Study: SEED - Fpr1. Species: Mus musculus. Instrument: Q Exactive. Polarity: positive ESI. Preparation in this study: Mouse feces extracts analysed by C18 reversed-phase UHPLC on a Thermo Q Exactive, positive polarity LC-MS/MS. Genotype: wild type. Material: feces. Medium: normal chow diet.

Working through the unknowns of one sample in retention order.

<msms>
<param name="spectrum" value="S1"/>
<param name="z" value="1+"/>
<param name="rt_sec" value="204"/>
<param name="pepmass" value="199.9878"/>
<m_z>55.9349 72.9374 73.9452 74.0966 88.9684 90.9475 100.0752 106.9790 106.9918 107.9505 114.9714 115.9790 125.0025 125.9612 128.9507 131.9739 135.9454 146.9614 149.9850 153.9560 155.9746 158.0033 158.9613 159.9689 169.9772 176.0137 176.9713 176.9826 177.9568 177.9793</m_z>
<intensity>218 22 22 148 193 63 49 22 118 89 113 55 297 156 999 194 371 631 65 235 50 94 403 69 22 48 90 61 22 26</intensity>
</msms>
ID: Likely inorganic or metal-containing ion.

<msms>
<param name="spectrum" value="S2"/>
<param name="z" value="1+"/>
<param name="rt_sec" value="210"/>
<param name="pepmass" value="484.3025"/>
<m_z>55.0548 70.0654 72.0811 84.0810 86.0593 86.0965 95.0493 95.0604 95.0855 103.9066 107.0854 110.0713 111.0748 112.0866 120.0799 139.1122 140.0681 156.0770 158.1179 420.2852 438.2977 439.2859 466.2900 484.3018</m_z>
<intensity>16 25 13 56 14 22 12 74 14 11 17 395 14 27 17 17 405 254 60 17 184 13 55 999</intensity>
<ion>"C4H7+" "C4H8N+" "" "C5H10N+" "" "C5H12N+" "" "C5H7N2+" "" "" "C8H11+" "C5H8N3+" "" "C5H10N3+" "C8H10N+" "C9H15O+" "" "C6H10N3O2+" "C8H16NO2+" "C23H38N3O4+ (loss of CH2O2 + H2O)" "C23H40N3O5+ (loss of CH2O2)" "" "C24H40N3O6+ (loss of H2O)" "C24H42N3O7+ precursor"</ion>
</msms>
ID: C24H42N3O7+; most likely C24H41N3O7 as [M+H]+. No structure assigned. This scan alone may not settle the call.

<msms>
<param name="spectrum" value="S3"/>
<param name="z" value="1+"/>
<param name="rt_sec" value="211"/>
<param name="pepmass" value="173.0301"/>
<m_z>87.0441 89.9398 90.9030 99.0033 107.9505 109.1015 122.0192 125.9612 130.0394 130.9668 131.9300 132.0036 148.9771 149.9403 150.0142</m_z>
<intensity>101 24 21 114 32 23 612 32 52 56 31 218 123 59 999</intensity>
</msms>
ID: Likely inorganic or metal-containing ion. This scan alone may not settle the call.

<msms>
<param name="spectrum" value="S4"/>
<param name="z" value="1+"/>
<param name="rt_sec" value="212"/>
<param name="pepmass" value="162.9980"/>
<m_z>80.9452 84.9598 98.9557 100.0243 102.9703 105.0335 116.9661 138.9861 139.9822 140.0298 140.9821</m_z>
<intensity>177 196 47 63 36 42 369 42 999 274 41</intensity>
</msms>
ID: Likely inorganic or metal-containing ion.

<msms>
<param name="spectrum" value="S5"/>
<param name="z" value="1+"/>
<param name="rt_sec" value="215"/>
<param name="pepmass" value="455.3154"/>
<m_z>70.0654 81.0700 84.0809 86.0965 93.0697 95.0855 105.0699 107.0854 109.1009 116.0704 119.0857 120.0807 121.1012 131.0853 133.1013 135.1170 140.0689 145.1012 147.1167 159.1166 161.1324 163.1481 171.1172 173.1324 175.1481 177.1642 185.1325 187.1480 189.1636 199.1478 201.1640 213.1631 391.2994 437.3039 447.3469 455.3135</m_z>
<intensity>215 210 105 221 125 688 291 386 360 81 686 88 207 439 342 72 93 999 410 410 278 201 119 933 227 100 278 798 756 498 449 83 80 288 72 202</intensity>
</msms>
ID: Neutral losses: H2O to 437.3039. Low-mass fragments fit 173.1324 C13H17+, 171.1172 C13H15+, 163.1481 C12H19+, 161.1324 C12H17+, 159.1166 C12H15+, 147.1167 C11H15+, 145.1012 C11H13+, 135.1170 C10H15+, 133.1013 C10H13+, 131.0853 C10H11+, 121.1012 C9H13+, 120.0807 C8H10N+, 119.0857 C9H11+, 116.0704 C5H10NO2+, 109.1009 C8H13+, 107.0854 C8H11+, 105.0699 C8H9+, 95.0855 C7H11+, 93.0697 C7H9+, 86.0965 C5H12N+, 84.0809 C5H10N+, 81.0700 C6H9+, 70.0654 C4H8N+.

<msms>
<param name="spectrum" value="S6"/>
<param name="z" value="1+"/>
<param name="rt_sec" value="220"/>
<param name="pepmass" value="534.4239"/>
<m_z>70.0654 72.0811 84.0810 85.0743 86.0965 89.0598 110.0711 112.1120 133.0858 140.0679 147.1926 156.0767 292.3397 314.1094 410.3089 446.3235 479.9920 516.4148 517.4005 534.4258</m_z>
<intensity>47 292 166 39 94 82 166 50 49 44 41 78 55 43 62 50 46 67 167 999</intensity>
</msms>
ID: Neutral losses: H2O to 516.4148. Low-mass fragments fit 156.0767 C6H10N3O2+, 133.0858 C6H13O3+, 112.1120 C7H14N+, 110.0711 C5H8N3+, 89.0598 C4H9O2+, 86.0965 C5H12N+, 84.0810 C5H10N+, 72.0811 C4H10N+, 70.0654 C4H8N+.

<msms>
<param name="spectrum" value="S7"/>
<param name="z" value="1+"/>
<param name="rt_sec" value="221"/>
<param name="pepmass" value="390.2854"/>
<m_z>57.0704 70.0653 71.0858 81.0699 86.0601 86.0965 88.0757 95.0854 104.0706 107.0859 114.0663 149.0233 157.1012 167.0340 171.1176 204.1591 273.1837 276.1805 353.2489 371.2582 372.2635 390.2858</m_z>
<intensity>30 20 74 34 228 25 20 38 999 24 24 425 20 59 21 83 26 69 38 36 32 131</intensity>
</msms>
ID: Low-mass fragments fit 104.0706 C4H10NO2+, 86.0601 C4H8NO+, 71.0858 C5H11+.

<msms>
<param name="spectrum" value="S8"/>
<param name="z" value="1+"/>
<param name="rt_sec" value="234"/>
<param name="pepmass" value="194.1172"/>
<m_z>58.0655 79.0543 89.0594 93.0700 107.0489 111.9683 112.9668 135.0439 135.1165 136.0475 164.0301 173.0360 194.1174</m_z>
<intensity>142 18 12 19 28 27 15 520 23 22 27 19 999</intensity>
<ion>"C3H8N+" "" "" "" "C7H7O+ (loss of C4H9NO)" "" "" "C8H7O2+ (loss of C3H9N)" "C10H15+ (loss of CHNO2)" "" "" "" "C11H16NO2+ precursor"</ion>
</msms>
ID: [M]+ of C11H16NO2; best candidate, uncertain: (4-carboxyphenyl)methyl-trimethylazanium, C[N+](C)(C)Cc1ccc(C(=O)O)cc1.
Ranked candidates for C11H16NO2 [M]+: (4-carboxyphenyl)methyl-trimethylazanium, C[N+](C)(C)Cc1ccc(C(=O)O)cc1, p=0.56 | (3-carboxyphenyl)methyl-trimethylazanium, C[N+](C)(C)Cc1cccc(C(=O)O)c1, p=0.06 | not listed, p=0.38

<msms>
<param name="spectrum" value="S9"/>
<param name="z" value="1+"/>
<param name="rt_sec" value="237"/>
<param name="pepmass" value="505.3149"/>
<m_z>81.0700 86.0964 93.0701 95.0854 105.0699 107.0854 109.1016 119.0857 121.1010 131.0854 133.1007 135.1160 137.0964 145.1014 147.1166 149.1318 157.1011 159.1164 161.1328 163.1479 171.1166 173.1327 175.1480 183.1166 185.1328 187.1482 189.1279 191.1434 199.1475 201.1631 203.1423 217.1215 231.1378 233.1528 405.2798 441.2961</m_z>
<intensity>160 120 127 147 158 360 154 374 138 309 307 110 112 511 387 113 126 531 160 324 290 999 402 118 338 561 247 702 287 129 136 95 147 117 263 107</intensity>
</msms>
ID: Low-mass fragments fit 173.1327 C13H17+, 171.1166 C13H15+, 163.1479 C12H19+, 161.1328 C12H17+, 159.1164 C12H15+, 157.1011 C12H13+, 149.1318 C11H17+, 147.1166 C11H15+, 145.1014 C11H13+, 137.0964 C9H13O+, 133.1007 C10H13+, 131.0854 C10H11+, 121.1010 C9H13+, 119.0857 C9H11+, 109.1016 C8H13+, 107.0854 C8H11+, 105.0699 C8H9+, 95.0854 C7H11+, 93.0701 C7H9+, 86.0964 C5H12N+, 81.0700 C6H9+.

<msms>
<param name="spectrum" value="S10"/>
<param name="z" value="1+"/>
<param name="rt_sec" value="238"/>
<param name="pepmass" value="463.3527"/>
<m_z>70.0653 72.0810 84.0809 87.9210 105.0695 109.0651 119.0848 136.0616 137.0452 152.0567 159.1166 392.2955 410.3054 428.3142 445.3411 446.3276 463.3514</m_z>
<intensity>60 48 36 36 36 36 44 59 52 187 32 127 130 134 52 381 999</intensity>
<ion>"C4H8N+" "C4H10N+" "C5H10N+" "" "C8H9+" "C7H9O+" "C9H11+" "" "" "" "C12H15+" "C27H38NO+ (loss of H9NO3)" "C27H40NO2+ (loss of 2 H2O + NH3)" "C27H42NO3+ (loss of H2O + NH3)" "C27H45N2O3+ (loss of H2O)" "C27H44NO4+ (loss of NH3)" "C27H47N2O4+ precursor"</ion>
</msms>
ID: Ion formula probably C27H47N2O4+. Likely class: Steroids and steroid derivatives.

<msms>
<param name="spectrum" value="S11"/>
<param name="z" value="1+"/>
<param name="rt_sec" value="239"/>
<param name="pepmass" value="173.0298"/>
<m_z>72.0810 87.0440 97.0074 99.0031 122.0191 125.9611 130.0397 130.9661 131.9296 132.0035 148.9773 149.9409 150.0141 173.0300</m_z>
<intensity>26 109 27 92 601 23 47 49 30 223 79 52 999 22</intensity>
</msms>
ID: Likely inorganic or metal-containing ion. This scan alone may not settle the call.

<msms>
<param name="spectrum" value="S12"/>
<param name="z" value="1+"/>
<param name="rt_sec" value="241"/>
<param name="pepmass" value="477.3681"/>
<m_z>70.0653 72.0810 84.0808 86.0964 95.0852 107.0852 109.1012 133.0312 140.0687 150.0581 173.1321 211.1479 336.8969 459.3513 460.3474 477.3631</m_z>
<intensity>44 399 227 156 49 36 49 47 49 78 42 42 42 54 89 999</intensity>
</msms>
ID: Tentative formulas, best first: C28H49N2O4+ (65% of fragment height). If right, neutral C28H48N2O4, [M+H]+. Under C28H49N2O4+: fragment formulas: 211.1479 C16H19+, 173.1321 C13H17+, 109.1012 C8H13+, 107.0852 C8H11+, 95.0852 C7H11+, 86.0964 C5H12N+, 84.0808 C5H10N+, 72.0810 C4H10N+, 70.0653 C4H8N+.

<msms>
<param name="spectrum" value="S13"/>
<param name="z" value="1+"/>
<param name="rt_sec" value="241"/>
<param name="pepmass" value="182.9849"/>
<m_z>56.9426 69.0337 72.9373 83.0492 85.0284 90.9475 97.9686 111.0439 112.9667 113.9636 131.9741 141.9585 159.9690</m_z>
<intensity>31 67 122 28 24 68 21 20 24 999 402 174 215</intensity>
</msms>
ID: Likely inorganic or metal-containing ion.

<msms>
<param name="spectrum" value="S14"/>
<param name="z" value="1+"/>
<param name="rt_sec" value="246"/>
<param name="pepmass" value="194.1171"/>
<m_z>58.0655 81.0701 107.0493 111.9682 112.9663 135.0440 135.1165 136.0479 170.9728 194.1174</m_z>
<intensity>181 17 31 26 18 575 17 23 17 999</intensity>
<ion>"C3H8N+" "" "C7H7O+ (loss of C4H9NO)" "" "" "C8H7O2+ (loss of C3H9N)" "" "" "" "C11H16NO2+ precursor"</ion>
</msms>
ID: [M]+ of C11H16NO2; best candidate, uncertain: (4-carboxyphenyl)methyl-trimethylazanium, C[N+](C)(C)Cc1ccc(C(=O)O)cc1.
Ranked candidates for C11H16NO2 [M]+: (4-carboxyphenyl)methyl-trimethylazanium, C[N+](C)(C)Cc1ccc(C(=O)O)cc1, p=0.57 | (3-carboxyphenyl)methyl-trimethylazanium, C[N+](C)(C)Cc1cccc(C(=O)O)c1, p=0.06 | not listed, p=0.37

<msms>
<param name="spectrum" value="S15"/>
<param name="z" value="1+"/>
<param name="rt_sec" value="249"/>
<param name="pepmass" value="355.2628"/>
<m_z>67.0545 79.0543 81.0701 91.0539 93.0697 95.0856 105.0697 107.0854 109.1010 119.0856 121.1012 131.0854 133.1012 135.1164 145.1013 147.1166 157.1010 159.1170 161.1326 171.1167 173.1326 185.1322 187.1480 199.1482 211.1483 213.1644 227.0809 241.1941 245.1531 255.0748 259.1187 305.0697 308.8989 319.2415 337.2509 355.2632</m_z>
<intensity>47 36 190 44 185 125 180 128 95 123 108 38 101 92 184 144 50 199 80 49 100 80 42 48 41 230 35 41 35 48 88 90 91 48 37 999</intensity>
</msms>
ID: Neutral losses: 2 H2O to 319.2415. Low-mass fragments fit 173.1326 C13H17+, 171.1167 C13H15+, 161.1326 C12H17+, 159.1170 C12H15+, 157.1010 C12H13+, 147.1166 C11H15+, 145.1013 C11H13+, 135.1164 C10H15+, 133.1012 C10H13+, 131.0854 C10H11+, 121.1012 C9H13+, 119.0856 C9H11+, 109.1010 C8H13+, 107.0854 C8H11+, 105.0697 C8H9+, 95.0856 C7H11+, 93.0697 C7H9+, 91.0539 C7H7+, 81.0701 C6H9+, 79.0543 C6H7+, 67.0545 C5H7+.

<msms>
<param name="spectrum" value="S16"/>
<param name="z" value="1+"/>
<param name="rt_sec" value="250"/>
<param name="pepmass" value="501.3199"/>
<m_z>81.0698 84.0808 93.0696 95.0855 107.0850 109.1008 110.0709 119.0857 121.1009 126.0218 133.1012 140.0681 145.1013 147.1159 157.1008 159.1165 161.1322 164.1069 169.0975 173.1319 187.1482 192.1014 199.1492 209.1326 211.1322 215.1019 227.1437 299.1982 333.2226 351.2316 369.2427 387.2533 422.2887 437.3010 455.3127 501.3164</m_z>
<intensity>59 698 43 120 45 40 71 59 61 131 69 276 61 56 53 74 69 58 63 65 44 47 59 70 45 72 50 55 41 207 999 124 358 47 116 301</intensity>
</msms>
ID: Low-mass fragments fit 173.1319 C13H17+, 164.1069 C10H14NO+, 161.1322 C12H17+, 159.1165 C12H15+, 157.1008 C12H13+, 145.1013 C11H13+, 133.1012 C10H13+, 121.1009 C9H13+, 119.0857 C9H11+, 110.0709 C5H8N3+, 95.0855 C7H11+, 84.0808 C5H10N+, 81.0698 C6H9+.
